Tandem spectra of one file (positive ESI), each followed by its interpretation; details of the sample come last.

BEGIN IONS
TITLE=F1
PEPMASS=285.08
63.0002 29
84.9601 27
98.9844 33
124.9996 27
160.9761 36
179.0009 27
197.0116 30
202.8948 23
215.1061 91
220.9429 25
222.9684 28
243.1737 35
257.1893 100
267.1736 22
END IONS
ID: No confident match or formula. tR 0.1 min.

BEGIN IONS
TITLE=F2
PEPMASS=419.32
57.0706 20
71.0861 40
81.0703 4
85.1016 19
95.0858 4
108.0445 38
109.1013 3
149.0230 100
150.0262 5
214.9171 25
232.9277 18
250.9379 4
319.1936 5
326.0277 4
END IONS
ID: Fragments with one fitting formula: 108.0445 C6H6NO+, 85.1016 C6H13+. tR 0.1 min.

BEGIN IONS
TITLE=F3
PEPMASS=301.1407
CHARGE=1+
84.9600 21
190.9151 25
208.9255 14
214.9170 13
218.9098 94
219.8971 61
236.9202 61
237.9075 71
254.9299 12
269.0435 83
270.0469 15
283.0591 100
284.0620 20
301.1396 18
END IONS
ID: No confident match or formula. tR 0.2 min.

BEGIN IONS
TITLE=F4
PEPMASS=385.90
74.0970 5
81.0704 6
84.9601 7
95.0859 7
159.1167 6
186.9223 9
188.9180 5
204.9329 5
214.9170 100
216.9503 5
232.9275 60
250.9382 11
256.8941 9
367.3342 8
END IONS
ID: Fragments with one fitting formula: 159.1167 C12H15+, 95.0859 C7H11+. tR 0.2 min.

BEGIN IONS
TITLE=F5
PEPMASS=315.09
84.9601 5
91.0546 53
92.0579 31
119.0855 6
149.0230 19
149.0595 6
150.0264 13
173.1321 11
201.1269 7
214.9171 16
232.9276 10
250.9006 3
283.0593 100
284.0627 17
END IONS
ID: Fragments with one fitting formula: 173.1321 C13H17+, 119.0855 C9H11+, 91.0546 C7H7+. Possible markers: 91.0546 (benzyl or tropylium). tR 0.2 min.

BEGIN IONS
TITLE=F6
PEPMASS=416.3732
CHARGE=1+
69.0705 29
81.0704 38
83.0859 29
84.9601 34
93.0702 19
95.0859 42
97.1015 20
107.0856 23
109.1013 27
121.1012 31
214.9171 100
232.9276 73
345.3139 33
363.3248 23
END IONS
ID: Fragments with one fitting formula: 121.1012 C9H13+, 109.1013 C8H13+, 107.0856 C8H11+, 97.1015 C7H13+, 95.0859 C7H11+, 93.0702 C7H9+. tR 0.3 min.

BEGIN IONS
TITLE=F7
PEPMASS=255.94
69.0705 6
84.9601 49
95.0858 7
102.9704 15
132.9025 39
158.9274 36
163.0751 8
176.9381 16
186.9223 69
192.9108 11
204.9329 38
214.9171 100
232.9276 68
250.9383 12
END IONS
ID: Reads as inorganic or metal-containing ion. tR 0.4 min.

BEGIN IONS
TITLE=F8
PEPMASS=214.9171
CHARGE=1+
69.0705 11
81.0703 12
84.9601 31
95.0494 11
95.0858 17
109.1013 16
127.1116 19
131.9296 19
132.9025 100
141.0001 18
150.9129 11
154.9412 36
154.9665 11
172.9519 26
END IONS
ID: Reads as inorganic or metal-containing ion. tR 0.4 min.

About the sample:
Species: Aspergillus wentii
Acquired on: Q Exactive
Study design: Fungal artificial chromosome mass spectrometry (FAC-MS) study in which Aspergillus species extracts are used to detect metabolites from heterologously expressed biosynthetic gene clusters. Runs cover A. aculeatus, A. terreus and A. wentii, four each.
Dataset: FAC-MS A terreus
